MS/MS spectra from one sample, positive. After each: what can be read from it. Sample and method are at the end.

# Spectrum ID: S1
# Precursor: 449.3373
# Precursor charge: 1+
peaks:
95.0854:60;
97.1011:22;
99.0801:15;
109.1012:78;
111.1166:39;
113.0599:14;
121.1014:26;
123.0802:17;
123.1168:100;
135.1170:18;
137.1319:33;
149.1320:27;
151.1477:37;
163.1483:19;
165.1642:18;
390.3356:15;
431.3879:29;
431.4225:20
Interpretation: Low-mass fragments fit 123.1168 C9H15+, 109.1012 C8H13+, 95.0854 C7H11+. Ranked ion formulas (unconfirmed): C26H45N2O4+ 0.47. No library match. RT = 2400 s

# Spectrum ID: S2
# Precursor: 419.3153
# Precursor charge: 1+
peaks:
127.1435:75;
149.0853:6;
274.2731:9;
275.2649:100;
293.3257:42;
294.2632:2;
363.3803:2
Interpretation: Composition C26H43O4+; not identified further. A better scan would help confirm this. Some main peaks are unassigned, so the spectrum may be mixed. RT = 2403 s

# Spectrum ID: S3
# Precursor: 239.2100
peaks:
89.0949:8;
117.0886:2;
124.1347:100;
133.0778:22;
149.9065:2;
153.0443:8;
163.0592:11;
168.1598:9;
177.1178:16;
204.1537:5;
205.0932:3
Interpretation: Best ion formula, uncertain: C14H27N2O+. A better scan would help confirm this. Some main peaks are unassigned, so the spectrum may be mixed. RT = 2404 s

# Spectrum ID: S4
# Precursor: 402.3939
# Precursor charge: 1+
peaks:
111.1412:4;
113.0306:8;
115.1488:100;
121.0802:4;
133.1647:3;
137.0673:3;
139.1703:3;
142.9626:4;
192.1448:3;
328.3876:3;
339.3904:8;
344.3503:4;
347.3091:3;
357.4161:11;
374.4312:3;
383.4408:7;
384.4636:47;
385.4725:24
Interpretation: Best ion formula, uncertain: C24H52NO3+. RT = 2407 s

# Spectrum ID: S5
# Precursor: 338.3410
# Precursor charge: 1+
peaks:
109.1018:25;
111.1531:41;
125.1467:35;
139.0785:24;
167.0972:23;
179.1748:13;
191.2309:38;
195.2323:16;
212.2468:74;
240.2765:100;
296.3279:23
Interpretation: Composition C22H44NO+; not identified further. A better scan would help confirm this. Some main peaks are unassigned, so the spectrum may be mixed. RT = 2409 s

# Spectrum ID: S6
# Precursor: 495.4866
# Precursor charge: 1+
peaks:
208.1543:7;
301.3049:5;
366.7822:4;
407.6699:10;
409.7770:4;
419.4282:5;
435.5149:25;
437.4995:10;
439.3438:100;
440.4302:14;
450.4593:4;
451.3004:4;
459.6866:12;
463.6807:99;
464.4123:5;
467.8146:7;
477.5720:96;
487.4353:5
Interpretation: Composition C31H63N2O2+; not identified further. A better scan would help confirm this. Some main peaks are unassigned, so the spectrum may be mixed. RT = 2412 s

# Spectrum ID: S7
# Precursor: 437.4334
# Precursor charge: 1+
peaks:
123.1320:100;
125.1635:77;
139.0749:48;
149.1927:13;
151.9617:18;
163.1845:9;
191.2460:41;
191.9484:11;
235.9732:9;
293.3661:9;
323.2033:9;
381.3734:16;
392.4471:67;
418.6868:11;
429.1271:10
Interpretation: Composition C29H57O2+; not identified further. A better scan would help confirm this. Some main peaks are unassigned, so the spectrum may be mixed. RT = 2416 s

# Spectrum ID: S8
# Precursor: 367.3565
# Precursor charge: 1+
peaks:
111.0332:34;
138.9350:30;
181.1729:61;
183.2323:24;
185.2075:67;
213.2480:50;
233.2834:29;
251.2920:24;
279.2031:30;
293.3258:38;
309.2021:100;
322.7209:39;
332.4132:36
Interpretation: Best ion formula, uncertain: C24H47O2+. Some main peaks are unassigned, so the spectrum may be mixed. RT = 2425 s

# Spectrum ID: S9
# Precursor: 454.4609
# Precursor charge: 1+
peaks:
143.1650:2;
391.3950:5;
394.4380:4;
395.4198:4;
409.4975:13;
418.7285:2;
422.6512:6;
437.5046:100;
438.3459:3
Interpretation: Best ion formula, uncertain: C29H60NO2+. Some main peaks are unassigned, so the spectrum may be mixed. RT = 2433 s

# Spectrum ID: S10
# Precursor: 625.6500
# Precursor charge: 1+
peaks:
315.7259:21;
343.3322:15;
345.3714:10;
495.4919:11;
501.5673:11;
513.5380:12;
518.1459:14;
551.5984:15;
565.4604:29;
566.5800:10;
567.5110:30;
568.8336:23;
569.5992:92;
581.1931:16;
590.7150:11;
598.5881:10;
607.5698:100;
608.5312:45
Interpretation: Likely inorganic or metal-containing ion. RT = 2435 s

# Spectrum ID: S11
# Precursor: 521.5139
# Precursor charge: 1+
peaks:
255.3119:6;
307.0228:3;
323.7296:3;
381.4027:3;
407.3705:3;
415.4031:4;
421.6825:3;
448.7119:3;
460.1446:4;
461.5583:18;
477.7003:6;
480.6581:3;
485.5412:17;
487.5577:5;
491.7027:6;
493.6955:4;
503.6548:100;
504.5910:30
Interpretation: Likely inorganic or metal-containing ion. RT = 2449 s

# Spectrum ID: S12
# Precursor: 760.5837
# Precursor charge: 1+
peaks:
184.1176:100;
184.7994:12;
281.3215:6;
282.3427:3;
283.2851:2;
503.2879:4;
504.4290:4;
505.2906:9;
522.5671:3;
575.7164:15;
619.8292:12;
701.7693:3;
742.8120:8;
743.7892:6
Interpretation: Best ion formula, uncertain: C42H83NO8P+. A better scan would help confirm this. Some main peaks are unassigned, so the spectrum may be mixed. RT = 2455 s

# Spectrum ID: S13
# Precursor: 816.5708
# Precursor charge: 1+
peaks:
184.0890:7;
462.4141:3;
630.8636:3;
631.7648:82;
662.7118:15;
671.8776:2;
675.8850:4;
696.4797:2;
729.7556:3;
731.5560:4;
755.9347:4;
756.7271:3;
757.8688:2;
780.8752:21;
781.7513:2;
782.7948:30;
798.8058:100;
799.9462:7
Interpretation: Best ion formula, uncertain: C44H83NO10P+. A better scan would help confirm this. Some main peaks are unassigned, so the spectrum may be mixed. RT = 2458 s

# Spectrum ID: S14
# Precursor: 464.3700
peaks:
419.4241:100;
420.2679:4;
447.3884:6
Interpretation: Best ion formula, uncertain: C28H50NO4+. A better scan would help confirm this. Some main peaks are unassigned, so the spectrum may be mixed. RT = 2460 s

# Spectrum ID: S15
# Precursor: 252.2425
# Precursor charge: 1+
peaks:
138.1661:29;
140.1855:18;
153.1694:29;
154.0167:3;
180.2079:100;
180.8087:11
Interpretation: Composition C15H30N3+; not identified further. A better scan would help confirm this. Some main peaks are unassigned, so the spectrum may be mixed. RT = 2463 s

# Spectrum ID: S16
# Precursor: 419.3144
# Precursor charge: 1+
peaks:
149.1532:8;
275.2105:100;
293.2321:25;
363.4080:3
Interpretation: Composition C26H43O4+; not identified further. A better scan would help confirm this. Some main peaks are unassigned, so the spectrum may be mixed. RT = 2468 s

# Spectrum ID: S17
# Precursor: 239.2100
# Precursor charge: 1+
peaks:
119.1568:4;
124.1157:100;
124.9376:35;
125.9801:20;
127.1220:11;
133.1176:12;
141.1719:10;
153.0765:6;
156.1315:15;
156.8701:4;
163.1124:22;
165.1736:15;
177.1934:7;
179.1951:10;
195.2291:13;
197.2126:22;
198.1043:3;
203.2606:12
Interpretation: Composition C14H27N2O+; not identified further. A better scan would help confirm this. Some main peaks are unassigned, so the spectrum may be mixed. RT = 2469 s

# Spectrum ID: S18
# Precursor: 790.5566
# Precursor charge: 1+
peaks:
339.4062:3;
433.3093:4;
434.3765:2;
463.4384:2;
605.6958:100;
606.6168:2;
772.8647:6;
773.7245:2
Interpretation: Composition C42H81NO10P+; not identified further. A better scan would help confirm this. Some main peaks are unassigned, so the spectrum may be mixed. RT = 2477 s

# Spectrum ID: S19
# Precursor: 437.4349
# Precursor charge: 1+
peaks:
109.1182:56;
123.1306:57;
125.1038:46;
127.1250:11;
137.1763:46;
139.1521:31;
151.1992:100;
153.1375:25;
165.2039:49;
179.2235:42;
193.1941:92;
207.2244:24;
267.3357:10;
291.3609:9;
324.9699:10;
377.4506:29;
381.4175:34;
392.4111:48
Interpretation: Composition C29H57O2+; not identified further. A better scan would help confirm this. Some main peaks are unassigned, so the spectrum may be mixed. RT = 2480 s

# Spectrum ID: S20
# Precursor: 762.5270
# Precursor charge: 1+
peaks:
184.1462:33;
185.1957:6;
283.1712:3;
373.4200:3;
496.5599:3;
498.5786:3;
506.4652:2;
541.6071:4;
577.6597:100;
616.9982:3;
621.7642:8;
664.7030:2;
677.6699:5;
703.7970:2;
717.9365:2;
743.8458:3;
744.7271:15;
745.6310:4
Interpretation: Best ion formula, uncertain: C40H77NO10P+. Some main peaks are unassigned, so the spectrum may be mixed. RT = 2490 s

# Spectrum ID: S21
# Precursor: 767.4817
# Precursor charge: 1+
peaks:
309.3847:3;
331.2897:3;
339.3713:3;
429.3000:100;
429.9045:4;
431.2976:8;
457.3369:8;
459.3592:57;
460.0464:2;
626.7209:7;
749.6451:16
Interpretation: C40H73NaO10P+; most likely C40H73O10P as [M+Na]+. No structure assigned. Likely class: Glycerophospholipids. A better scan would help confirm this. RT = 2493 s

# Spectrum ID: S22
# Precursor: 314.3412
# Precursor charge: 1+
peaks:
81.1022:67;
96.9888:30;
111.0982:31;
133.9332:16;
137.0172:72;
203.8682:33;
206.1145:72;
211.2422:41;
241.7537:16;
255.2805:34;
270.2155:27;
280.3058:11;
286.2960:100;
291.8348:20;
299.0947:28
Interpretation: Best ion formula, uncertain: C20H44NO+. Some main peaks are unassigned, so the spectrum may be mixed. RT = 2494 s

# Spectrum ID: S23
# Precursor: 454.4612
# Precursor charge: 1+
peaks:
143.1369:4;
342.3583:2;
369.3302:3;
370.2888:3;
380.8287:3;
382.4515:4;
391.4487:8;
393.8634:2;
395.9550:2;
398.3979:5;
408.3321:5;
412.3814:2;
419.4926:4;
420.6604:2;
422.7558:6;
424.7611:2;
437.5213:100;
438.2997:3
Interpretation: Best ion formula, uncertain: C29H60NO2+. Some main peaks are unassigned, so the spectrum may be mixed. RT = 2496 s

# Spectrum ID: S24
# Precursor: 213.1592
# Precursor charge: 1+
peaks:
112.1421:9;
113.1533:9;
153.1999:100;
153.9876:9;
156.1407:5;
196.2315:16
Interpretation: Composition C11H21N2O2+; not identified further. A better scan would help confirm this. Some main peaks are unassigned, so the spectrum may be mixed. RT = 2496 s

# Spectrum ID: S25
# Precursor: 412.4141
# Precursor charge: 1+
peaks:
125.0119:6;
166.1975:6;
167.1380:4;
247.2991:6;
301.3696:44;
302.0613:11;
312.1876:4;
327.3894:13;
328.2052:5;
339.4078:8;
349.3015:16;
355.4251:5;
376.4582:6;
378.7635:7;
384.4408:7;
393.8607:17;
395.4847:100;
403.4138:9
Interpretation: Best ion formula, uncertain: C26H54NO2+. Some main peaks are unassigned, so the spectrum may be mixed. RT = 2499 s

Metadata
Organism or sample type: Homo sapiens
Mass spectrometer: LTQ Orbitrap Velos
Preparation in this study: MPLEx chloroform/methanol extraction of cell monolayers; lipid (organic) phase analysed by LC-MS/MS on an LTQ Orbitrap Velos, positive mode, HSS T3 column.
This injection: treatment: icMERS-CoV infection; method: lipidomics LC-MS/MS positive mode, HSS T3 column, LTQ Orbitrap Velos; time: 0 h; material: primary human airway epithelial cells
Study: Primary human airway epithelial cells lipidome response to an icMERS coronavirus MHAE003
